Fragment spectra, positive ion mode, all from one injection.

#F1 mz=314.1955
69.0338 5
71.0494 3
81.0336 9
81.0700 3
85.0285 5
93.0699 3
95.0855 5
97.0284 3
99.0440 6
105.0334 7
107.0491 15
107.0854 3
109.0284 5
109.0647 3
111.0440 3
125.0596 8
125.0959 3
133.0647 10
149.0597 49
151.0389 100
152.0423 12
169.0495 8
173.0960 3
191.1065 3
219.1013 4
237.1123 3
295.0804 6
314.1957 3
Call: Tentative composition C16H28NO5+. (p = 0.58). Retention 2.4 min.
Chance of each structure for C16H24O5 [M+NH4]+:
  2-[2-(2-propan-2-yloxyethoxy)ethoxy]ethyl benzoate, CC(C)OCCOCCOCCOC(=O)c1ccccc1: 0.08
  2-[2-(2-propoxyethoxy)ethoxy]ethyl benzoate, CCCOCCOCCOCCOC(=O)c1ccccc1 (in silico): 0.03
  other: 0.89
Assigned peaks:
  69.0338 C4H5O+
  81.0336 C5H5O+
  85.0285 C4H5O2+
  95.0855 C7H11+
  99.0440 C5H7O2+
  105.0334 C7H5O+
  107.0491 C7H7O+
  109.0284 C6H5O2+
  125.0596 C7H9O2+ (loss of C9H19NO3)
  133.0647 C9H9O+ (loss of C7H19NO4)
  149.0597 C9H9O2+ (loss of C7H19NO3)
  151.0389 C8H7O3+ (loss of C8H21NO2)
  169.0495 C8H9O4+ (loss of C8H19NO)
  314.1957 C16H28NO5+ precursor

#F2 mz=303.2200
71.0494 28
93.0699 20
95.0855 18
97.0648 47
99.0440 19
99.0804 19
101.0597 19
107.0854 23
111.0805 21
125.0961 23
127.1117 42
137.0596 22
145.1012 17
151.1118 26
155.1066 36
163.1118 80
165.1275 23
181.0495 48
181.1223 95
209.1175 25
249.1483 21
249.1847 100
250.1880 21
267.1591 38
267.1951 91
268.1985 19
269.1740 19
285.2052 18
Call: Small ions: 95.0855 C7H11+, 93.0699 C7H9+. Retention 2.4 min.

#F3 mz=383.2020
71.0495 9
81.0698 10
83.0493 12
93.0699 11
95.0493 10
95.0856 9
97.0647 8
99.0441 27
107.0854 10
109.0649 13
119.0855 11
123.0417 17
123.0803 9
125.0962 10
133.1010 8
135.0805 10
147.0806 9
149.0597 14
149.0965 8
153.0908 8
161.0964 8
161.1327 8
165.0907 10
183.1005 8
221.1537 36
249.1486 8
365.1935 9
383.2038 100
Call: Tentative composition C18H32NaO7+. This spectrum alone may not be enough to confirm it. (p = 0.63). Retention 2.4 min.
Chance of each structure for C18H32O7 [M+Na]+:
  Tributyl citrate, CCCCOC(=O)CC(O)(CC(=O)OCCCC)C(=O)OCCCC: 0.43
  other: 0.57
Assigned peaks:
  71.0495 C4H7O+
  81.0698 C6H9+
  83.0493 C5H7O+
  93.0699 C7H9+
  95.0493 C6H7O+
  95.0856 C7H11+
  97.0647 C6H9O+
  99.0441 C5H7O2+
  107.0854 C8H11+
  109.0649 C7H9O+
  119.0855 C9H11+
  123.0417 C5H8NaO2+
  123.0803 C8H11O+
  125.0962 C8H13O+
  133.1010 C10H13+
  135.0805 C9H11O+
  147.0806 C10H11O+
  149.0597 C9H9O2+
  149.0965 C10H13O+
  153.0908 C9H13O2+
  161.0964 C11H13O+
  161.1327 C12H17+
  165.0907 C10H13O2+
  183.1005 C10H15O3+
  221.1537 C14H21O2+ (loss of C4H11NaO5)
  249.1486 C15H21O3+ (loss of C3H11NaO4)
  365.1935 C18H30NaO6+ (loss of H2O)
  383.2038 C18H32NaO7+ precursor

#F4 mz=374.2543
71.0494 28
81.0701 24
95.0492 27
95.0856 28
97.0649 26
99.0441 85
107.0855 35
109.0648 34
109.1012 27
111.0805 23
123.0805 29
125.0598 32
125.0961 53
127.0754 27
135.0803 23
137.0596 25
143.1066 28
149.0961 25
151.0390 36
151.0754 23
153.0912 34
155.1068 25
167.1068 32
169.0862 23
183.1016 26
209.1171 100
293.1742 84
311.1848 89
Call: Ion C19H36NO6+, likely [M+NH4]+ of C19H32O6; structure open. (p = 0.84). Retention 2.4 min.
Assigned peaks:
  71.0494 C4H7O+
  81.0701 C6H9+
  95.0492 C6H7O+
  95.0856 C7H11+
  97.0649 C6H9O+
  99.0441 C5H7O2+
  107.0855 C8H11+
  109.0648 C7H9O+
  109.1012 C8H13+
  111.0805 C7H11O+
  123.0805 C8H11O+
  125.0598 C7H9O2+
  125.0961 C8H13O+
  127.0754 C7H11O2+
  135.0803 C9H11O+
  137.0596 C8H9O2+
  143.1066 C8H15O2+
  149.0961 C10H13O+
  151.0390 C8H7O3+
  151.0754 C9H11O2+
  153.0912 C9H13O2+
  155.1068 C9H15O2+
  167.1068 C10H15O2+
  169.0862 C9H13O3+
  183.1016 C10H15O3+ (loss of C9H21NO3)
  293.1742 C17H25O4+ (loss of C2H11NO2)
  311.1848 C17H27O5+ (loss of C2H9NO)

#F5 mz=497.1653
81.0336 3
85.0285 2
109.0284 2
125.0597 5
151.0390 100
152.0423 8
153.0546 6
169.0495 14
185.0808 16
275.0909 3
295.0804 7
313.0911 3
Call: [M+H]+ of C23H28O12; a weak lead is COc1cc(C(=O)OCC2OC(Oc3cc(OC)c(OC)c(OC)c3)C(O)C(O)C2O)ccc1O or something close to it. Likely class: Tannins. (p = 0.53). Retention 2.4 min.
Chance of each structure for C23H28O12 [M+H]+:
  COc1cc(C(=O)OCC2OC(Oc3cc(OC)c(OC)c(OC)c3)C(O)C(O)C2O)ccc1O: 0.53
  other: 0.47
Assigned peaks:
  125.0597 C7H9O2+
  151.0390 C8H7O3+
  153.0546 C8H9O3+
  169.0495 C8H9O4+
  185.0808 C9H13O4+
  295.0804 C14H15O7+

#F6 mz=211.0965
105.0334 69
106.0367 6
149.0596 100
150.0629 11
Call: [M+H]+ of C11H14O4; a weak lead is 2-(2-Hydroxyethoxy)ethyl benzoate, O=C(OCCOCCO)c1ccccc1 or something close to it. Likely class: Benzene and substituted derivatives. (p = 0.52). Retention 2.4 min.
Chance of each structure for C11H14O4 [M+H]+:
  2-(2-Hydroxyethoxy)ethyl benzoate, O=C(OCCOCCO)c1ccccc1: 0.44
  other: 0.56
Assigned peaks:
  105.0334 C7H5O+ (loss of C4H10O3)
  149.0596 C9H9O2+ (loss of C2H6O2)

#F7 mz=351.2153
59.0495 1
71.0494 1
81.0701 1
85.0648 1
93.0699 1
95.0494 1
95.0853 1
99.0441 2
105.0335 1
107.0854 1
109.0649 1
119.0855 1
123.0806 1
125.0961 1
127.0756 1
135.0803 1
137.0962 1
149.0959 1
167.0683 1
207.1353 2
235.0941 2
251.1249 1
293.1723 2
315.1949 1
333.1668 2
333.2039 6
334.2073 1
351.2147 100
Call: Tentative composition C20H31O5+. A better scan would help confirm this. (p = 0.81). Retention 2.4 min.
Assigned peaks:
  59.0495 C3H7O+
  71.0494 C4H7O+
  81.0701 C6H9+
  85.0648 C5H9O+
  93.0699 C7H9+
  95.0494 C6H7O+
  95.0853 C7H11+
  99.0441 C5H7O2+
  105.0335 C7H5O+
  107.0854 C8H11+
  109.0649 C7H9O+
  119.0855 C9H11+
  123.0806 C8H11O+
  125.0961 C8H13O+
  127.0756 C7H11O2+
  135.0803 C9H11O+
  137.0962 C9H13O+
  149.0959 C10H13O+
  315.1949 C20H27O3+ (loss of 2 H2O)
  333.2039 C20H29O4+ (loss of H2O)
  351.2147 C20H31O5+ precursor

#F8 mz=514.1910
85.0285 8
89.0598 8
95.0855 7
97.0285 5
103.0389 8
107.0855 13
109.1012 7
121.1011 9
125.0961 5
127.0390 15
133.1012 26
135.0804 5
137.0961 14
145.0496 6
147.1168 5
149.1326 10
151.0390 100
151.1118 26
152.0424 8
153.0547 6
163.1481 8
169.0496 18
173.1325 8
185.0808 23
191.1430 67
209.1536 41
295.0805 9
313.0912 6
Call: [M+NH4]+ of C23H28O12; a weak lead is COc1cc(C(=O)OCC2OC(Oc3cc(OC)c(OC)c(OC)c3)C(O)C(O)C2O)ccc1O or something close to it. (p = 0.51). Retention 2.4 min.
Chance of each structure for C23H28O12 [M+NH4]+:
  COc1cc(C(=O)OCC2OC(Oc3cc(OC)c(OC)c(OC)c3)C(O)C(O)C2O)ccc1O: 0.11
  other: 0.89
Assigned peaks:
  85.0285 C4H5O2+
  89.0598 C4H9O2+
  95.0855 C7H11+
  97.0285 C5H5O2+
  103.0389 C4H7O3+
  107.0855 C8H11+
  109.1012 C8H13+
  121.1011 C9H13+
  125.0961 C8H13O+
  127.0390 C6H7O3+
  133.1012 C10H13+
  135.0804 C9H11O+
  137.0961 C9H13O+
  145.0496 C6H9O4+
  147.1168 C11H15+
  149.1326 C11H17+
  151.0390 C8H7O3+
  151.1118 C10H15O+
  153.0547 C8H9O3+
  163.1481 C12H19+
  169.0496 C8H9O4+
  173.1325 C13H17+
  185.0808 C9H13O4+
  191.1430 C13H19O+
  209.1536 C13H21O2+
  295.0805 C14H15O7+
  313.0912 C14H17O8+

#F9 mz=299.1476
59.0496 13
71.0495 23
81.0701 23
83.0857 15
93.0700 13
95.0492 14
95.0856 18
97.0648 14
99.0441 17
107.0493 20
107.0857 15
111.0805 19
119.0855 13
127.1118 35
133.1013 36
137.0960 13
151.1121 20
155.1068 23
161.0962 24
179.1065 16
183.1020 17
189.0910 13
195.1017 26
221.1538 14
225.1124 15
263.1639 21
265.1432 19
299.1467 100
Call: Ion C15H23O6+, likely [M+H]+ of C15H22O6; structure open. A better scan would help confirm this. (p = 0.72). Retention 2.5 min.
Assigned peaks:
  59.0496 C3H7O+
  71.0495 C4H7O+
  81.0701 C6H9+
  83.0857 C6H11+
  93.0700 C7H9+
  95.0492 C6H7O+
  95.0856 C7H11+
  97.0648 C6H9O+
  99.0441 C5H7O2+
  107.0493 C7H7O+ (loss of C8H16O5)
  107.0857 C8H11+ (loss of C7H12O6)
  111.0805 C7H11O+ (loss of C8H12O5)
  119.0855 C9H11+ (loss of C6H12O6)
  127.1118 C8H15O+ (loss of C7H8O5)
  133.1013 C10H13+ (loss of C5H10O6)
  137.0960 C9H13O+ (loss of C6H10O5)
  151.1121 C10H15O+ (loss of C5H8O5)
  155.1068 C9H15O2+ (loss of C6H8O4)
  161.0962 C11H13O+ (loss of C4H10O5)
  179.1065 C11H15O2+ (loss of C4H8O4)
  183.1020 C10H15O3+ (loss of C5H8O3)
  189.0910 C12H13O2+ (loss of C3H10O4)
  195.1017 C11H15O3+ (loss of C4H8O3)
  221.1538 C14H21O2+ (loss of CH2O4)
  225.1124 C12H17O4+ (loss of C3H6O2)
  299.1467 C15H23O6+ precursor

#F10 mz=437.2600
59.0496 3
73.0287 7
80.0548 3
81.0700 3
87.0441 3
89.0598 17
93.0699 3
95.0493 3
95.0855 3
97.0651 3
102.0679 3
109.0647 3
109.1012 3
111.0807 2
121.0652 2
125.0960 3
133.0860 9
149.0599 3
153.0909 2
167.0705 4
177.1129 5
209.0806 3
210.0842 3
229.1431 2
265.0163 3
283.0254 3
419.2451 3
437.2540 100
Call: Small ions: 121.0652 C8H9O+, 109.1012 C8H13+, 95.0855 C7H11+, 93.0699 C7H9+, 89.0598 C4H9O2+, 87.0441 C4H7O2+, 81.0700 C6H9+, 73.0287 C3H5O2+, 59.0496 C3H7O+. Often a marker: 89.0598 (polyethylene glycol unit); isomers are possible. Retention 2.5 min.

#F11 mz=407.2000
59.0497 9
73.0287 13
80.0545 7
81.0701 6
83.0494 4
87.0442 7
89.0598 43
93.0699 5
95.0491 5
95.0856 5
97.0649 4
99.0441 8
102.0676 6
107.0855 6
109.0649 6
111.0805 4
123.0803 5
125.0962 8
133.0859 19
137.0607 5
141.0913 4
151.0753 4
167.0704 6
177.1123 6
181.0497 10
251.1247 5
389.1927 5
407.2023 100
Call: Candidate ion formulas, none certain: C17H31N2O9+ (95% of fragment height). Small ions: 137.0607 C8H9O2+, 107.0855 C8H11+, 95.0856 C7H11+, 93.0699 C7H9+, 89.0598 C4H9O2+, 87.0442 C4H7O2+, 81.0701 C6H9+, 73.0287 C3H5O2+, 59.0497 C3H7O+. Often a marker: 89.0598 (polyethylene glycol unit); isomers are possible. Retention 2.5 min.

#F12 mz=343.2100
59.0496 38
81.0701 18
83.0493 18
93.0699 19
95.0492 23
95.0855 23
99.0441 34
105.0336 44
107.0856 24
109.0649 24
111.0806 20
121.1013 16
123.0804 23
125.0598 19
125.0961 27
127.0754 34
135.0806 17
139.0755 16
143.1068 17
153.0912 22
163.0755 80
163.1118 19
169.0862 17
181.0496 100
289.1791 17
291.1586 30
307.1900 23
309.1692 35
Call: Ion C18H31O6+, likely [M+H]+ of C18H30O6; structure open. (p = 0.81). Retention 2.5 min.
Assigned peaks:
  59.0496 C3H7O+
  81.0701 C6H9+
  83.0493 C5H7O+
  93.0699 C7H9+
  95.0492 C6H7O+
  95.0855 C7H11+
  99.0441 C5H7O2+
  105.0336 C7H5O+
  107.0856 C8H11+
  109.0649 C7H9O+
  111.0806 C7H11O+
  121.1013 C9H13+
  123.0804 C8H11O+
  125.0598 C7H9O2+
  125.0961 C8H13O+
  127.0754 C7H11O2+
  135.0806 C9H11O+
  139.0755 C8H11O2+
  143.1068 C8H15O2+
  153.0912 C9H13O2+ (loss of C9H18O4)
  163.0755 C10H11O2+ (loss of C8H20O4)
  163.1118 C11H15O+ (loss of C7H16O5)
  169.0862 C9H13O3+ (loss of C9H18O3)
  181.0496 C9H9O4+ (loss of C9H22O2)
  289.1791 C18H25O3+ (loss of 3 H2O)
  291.1586 C17H23O4+ (loss of CH8O2)
  307.1900 C18H27O4+ (loss of 2 H2O)
  309.1692 C17H25O5+ (loss of CH6O)

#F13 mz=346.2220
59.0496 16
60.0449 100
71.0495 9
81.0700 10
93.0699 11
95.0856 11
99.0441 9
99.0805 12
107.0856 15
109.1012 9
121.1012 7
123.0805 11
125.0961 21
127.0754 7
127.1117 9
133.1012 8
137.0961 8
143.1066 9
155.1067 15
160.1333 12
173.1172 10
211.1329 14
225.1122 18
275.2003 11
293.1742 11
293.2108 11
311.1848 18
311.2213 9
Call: Composition C17H32NO6+; not identified further. A better scan would help confirm this. (p = 0.90). Retention 2.6 min.
Assigned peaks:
  59.0496 C3H7O+
  71.0495 C4H7O+
  81.0700 C6H9+
  93.0699 C7H9+
  95.0856 C7H11+
  99.0441 C5H7O2+
  99.0805 C6H11O+
  107.0856 C8H11+
  109.1012 C8H13+
  121.1012 C9H13+
  123.0805 C8H11O+
  125.0961 C8H13O+
  127.0754 C7H11O2+
  127.1117 C8H15O+
  133.1012 C10H13+
  137.0961 C9H13O+
  143.1066 C8H15O2+
  155.1067 C9H15O2+ (loss of C8H17NO4)
  160.1333 C8H18NO2+ (loss of C9H14O4)
  173.1172 C9H17O3+ (loss of C8H15NO3)
  211.1329 C12H19O3+ (loss of C5H13NO3)
  293.1742 C17H25O4+ (loss of 2 H2O + NH3)
  311.1848 C17H27O5+ (loss of H2O + NH3)

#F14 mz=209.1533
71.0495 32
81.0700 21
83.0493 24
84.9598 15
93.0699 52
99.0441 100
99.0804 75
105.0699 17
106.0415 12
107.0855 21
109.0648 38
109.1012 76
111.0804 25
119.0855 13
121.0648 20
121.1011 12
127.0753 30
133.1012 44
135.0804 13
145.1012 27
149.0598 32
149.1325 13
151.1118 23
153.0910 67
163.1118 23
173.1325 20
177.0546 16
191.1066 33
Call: Ion C13H21O2+, likely [M+H]+ of C13H20O2; structure open. (p = 0.82). Retention 2.6 min.
Assigned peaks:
  71.0495 C4H7O+ (loss of C9H14O)
  81.0700 C6H9+ (loss of C7H12O2)
  83.0493 C5H7O+ (loss of C8H14O)
  93.0699 C7H9+ (loss of C6H12O2)
  99.0441 C5H7O2+ (loss of C8H14)
  99.0804 C6H11O+ (loss of C7H10O)
  105.0699 C8H9+ (loss of C5H12O2)
  106.0415 C7H6O+•
  107.0855 C8H11+ (loss of C5H10O2)
  109.0648 C7H9O+ (loss of C6H12O)
  109.1012 C8H13+ (loss of C5H8O2)
  111.0804 C7H11O+ (loss of C6H10O)
  119.0855 C9H11+ (loss of C4H10O2)
  121.0648 C8H9O+ (loss of C5H12O)
  121.1011 C9H13+ (loss of C4H8O2)
  127.0753 C7H11O2+ (loss of C6H10)
  133.1012 C10H13+ (loss of C3H8O2)
  135.0804 C9H11O+ (loss of C4H10O)
  145.1012 C11H13+ (loss of C2H8O2)
  149.1325 C11H17+ (loss of C2H4O2)
  151.1118 C10H15O+ (loss of C3H6O)
  153.0910 C9H13O2+ (loss of C4H8)
  163.1118 C11H15O+ (loss of C2H6O)
  173.1325 C13H17+ (loss of 2 H2O)

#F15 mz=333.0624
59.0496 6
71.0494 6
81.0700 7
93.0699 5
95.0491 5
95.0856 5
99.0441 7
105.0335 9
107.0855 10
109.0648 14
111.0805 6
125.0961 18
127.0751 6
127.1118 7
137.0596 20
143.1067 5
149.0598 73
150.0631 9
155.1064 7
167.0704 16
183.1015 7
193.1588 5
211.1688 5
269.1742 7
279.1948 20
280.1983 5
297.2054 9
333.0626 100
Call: Likely Sulfadimethoxine, COc1cc(NS(=O)(=O)c2ccc(N)cc2)nc(OC)n1 or a close isomer (C12H14N4O4S, [M+Na]+). Another ion of the same compound would help confirm this. (p = 0.74). Retention 2.6 min.
Assigned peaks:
  59.0496 C3H7O+
  71.0494 C4H7O+
  81.0700 C6H9+
  93.0699 C7H9+
  95.0491 C6H7O+
  95.0856 C7H11+
  99.0441 C5H7O2+
  105.0335 C7H5O+
  107.0855 C8H11+
  109.0648 C7H9O+
  111.0805 C7H11O+
  125.0961 C8H13O+
  127.0751 C7H11O2+
  137.0596 C8H9O2+ (loss of C4H5N4NaO2S)
  149.0598 C9H9O2+ (loss of C3H5N4NaO2S)
  167.0704 C9H11O3+ (loss of C3H3N4NaOS)
  333.0626 C12H14N4NaO4S+ precursor

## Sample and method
Sample origin: Homo sapiens
Mass spectrometer: Q Exactive
Time: day 5
Material: arm skin swab
Method: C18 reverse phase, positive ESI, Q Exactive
Extract: ethanol-water (9:1)
Accession: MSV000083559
